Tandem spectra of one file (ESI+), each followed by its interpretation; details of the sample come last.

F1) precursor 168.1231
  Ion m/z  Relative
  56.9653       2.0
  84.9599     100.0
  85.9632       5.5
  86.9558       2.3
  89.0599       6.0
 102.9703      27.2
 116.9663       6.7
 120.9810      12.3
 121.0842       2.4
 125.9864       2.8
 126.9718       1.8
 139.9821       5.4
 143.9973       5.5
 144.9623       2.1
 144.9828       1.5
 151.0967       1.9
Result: C6H18NO4+; most likely C6H14O4 as [M+NH4]+. No structure assigned. Some main peaks are unassigned, so the spectrum may be mixed. Observed at 1.4 min.

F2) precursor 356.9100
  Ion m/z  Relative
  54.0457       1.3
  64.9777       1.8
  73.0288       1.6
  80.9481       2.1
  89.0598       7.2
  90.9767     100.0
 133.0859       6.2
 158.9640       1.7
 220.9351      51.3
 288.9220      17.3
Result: Unknown. Observed at 2.0 min.

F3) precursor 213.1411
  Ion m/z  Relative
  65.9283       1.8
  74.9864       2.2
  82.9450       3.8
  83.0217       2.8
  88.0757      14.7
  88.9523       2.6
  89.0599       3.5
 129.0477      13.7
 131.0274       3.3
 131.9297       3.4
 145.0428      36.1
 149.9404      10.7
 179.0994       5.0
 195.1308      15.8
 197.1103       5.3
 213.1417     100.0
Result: Mass differences fit H2O to 195.1308. Observed at 2.1 min.

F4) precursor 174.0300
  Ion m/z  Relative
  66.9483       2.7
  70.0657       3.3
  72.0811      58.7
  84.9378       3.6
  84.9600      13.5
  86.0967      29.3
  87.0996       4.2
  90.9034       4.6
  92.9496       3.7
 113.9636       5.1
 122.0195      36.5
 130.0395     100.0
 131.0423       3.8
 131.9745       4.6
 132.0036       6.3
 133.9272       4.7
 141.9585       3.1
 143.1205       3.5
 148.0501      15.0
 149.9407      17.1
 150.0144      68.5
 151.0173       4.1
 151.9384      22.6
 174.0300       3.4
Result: Mass differences fit CO2 to 130.0395. Observed at 2.1 min.

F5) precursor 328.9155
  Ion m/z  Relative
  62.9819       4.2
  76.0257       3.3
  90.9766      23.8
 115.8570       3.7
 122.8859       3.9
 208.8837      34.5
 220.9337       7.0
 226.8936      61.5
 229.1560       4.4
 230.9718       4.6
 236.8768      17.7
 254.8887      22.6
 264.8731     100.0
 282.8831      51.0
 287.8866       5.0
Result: Likely inorganic or metal-containing ion. Estimated probability 0.80. Observed at 2.1 min.

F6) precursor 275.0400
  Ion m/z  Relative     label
  74.0745       1.9
  88.0759       2.0
  90.9769       2.2
  91.0543       4.2   C7H7+
  99.9873       3.1
 129.0697      12.9  C10H9+
 129.9873       2.4
 158.9765     100.0 C7H5Cl2+
 275.0396       4.4 precursor
Result: Best ion formula, uncertain: C16H13Cl2+. Estimated probability 0.80. Observed at 2.2 min.

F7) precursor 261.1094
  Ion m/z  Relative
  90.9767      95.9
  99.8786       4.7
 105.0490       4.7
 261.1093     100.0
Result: The ion is C13H18NaO4+. This ion alone may not settle the call. Observed at 2.3 min.

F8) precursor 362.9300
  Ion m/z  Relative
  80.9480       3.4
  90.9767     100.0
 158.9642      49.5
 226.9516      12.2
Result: Reads as salt cluster ion (C2H9O10SNa6+). Estimated probability 0.97. Observed at 2.3 min.

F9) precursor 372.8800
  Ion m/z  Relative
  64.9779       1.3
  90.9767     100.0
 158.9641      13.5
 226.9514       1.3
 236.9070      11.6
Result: Likely inorganic or metal-containing ion. Estimated probability 0.80. Observed at 2.3 min.

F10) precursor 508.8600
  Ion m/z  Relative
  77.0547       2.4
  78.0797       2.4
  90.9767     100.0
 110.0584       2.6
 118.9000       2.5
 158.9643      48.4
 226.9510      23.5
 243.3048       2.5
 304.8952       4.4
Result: Likely inorganic or metal-containing ion. Estimated probability 0.80. Observed at 2.3 min.

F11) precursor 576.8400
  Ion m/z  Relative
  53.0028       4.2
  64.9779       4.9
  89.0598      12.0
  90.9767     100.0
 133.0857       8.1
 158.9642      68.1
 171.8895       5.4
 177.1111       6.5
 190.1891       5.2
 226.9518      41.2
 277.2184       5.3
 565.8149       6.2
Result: Likely inorganic or metal-containing ion. Estimated probability 0.80. Observed at 2.3 min.

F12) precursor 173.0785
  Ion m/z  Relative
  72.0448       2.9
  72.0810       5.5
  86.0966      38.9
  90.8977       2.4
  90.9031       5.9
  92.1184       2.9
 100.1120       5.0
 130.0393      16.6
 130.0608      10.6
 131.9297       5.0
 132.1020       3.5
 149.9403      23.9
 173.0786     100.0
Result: Not annotated. Observed at 2.4 min.

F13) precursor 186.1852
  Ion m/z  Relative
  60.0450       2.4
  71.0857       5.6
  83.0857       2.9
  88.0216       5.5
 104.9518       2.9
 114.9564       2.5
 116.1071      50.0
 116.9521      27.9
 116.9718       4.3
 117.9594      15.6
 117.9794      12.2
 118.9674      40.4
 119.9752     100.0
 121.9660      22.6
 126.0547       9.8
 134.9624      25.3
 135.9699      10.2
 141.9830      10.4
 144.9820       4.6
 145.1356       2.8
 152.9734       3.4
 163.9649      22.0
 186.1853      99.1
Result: C11H24NO+; most likely C11H23NO as [M+H]+. No structure assigned. Some main peaks are unassigned, so the spectrum may be mixed. Observed at 2.4 min.

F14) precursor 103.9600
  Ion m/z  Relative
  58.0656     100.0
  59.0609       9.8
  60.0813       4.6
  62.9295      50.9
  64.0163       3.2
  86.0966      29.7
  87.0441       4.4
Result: Not annotated. Observed at 2.5 min.

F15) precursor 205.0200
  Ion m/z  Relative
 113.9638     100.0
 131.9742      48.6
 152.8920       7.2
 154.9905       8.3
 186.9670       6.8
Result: Likely inorganic or metal-containing ion. Estimated probability 0.80. Observed at 2.5 min.

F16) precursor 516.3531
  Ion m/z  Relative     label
  57.0704      15.4   C4H9+
  59.0497       7.0  C3H7O+
  71.0858      23.5  C5H11+
  85.1014      18.4  C6H13+
  87.0442      49.0 C4H7O2+
  89.0599      25.3
  90.9766       3.2
 103.0391     100.0 C4H7O3+
 121.0648      25.2  C8H9O+
 131.0704      46.3 C6H11O3+
 133.0858      14.1
 135.0804      24.9 C9H11O+
 147.0650       9.9 C6H11O4+
 147.0802       3.3
 149.0961       7.2 C10H13O+
 158.9642       2.9
 161.0964       3.3
 165.0910      29.9 C10H13O2+
 175.0967       9.1 C8H15O4+
 179.1075      14.3 C11H15O2+
 209.1177       6.8 C12H17O3+
 221.1178      12.3 C13H17O3+
 226.9517       3.1
 241.1437      29.0 C13H21O4+
 247.2058       8.1 C17H27O+
 291.2319      14.8 C19H31O2+
 373.1853      15.5 C18H29O8+
 447.3468       2.7
Result: [M+NH4]+ of C27H46O8; a weak lead is CCCCCCCCCc1ccc(OCCOCCOCCOCCOCCOCC(=O)O)cc1 or something close to it. Estimated probability 0.52. Observed at 2.6 min.
Candidates for C27H46O8 [M+NH4]+, with the chance of each: CCCCCCCCCc1ccc(OCCOCCOCCOCCOCCOCC(=O)O)cc1 (24%) | CCC(C)CCC(CC)c1ccc(OCCOCCOCCOCCOCCOCC(=O)O)cc1 (8%) | none of these (68%)

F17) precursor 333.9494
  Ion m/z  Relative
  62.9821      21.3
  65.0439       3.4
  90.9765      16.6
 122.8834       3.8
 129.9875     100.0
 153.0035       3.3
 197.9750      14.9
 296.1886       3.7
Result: Likely inorganic or metal-containing ion. Estimated probability 0.80. Observed at 3.6 min.

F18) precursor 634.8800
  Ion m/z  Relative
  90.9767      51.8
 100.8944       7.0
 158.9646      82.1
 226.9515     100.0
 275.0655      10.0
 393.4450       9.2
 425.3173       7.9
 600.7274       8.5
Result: Likely inorganic or metal-containing ion. Estimated probability 0.80. Observed at 3.8 min.

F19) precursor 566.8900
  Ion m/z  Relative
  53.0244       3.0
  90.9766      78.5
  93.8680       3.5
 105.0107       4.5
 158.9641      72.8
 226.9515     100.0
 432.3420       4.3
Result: Likely inorganic or metal-containing ion. Estimated probability 0.80. Observed at 3.9 min.

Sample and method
MS platform: Q Exactive
Study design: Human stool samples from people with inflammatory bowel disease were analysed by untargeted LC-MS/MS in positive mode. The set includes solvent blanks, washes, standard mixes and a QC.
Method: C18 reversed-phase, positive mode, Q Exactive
Run type: blank
Data set: SEED - Hyperbaric
Accession: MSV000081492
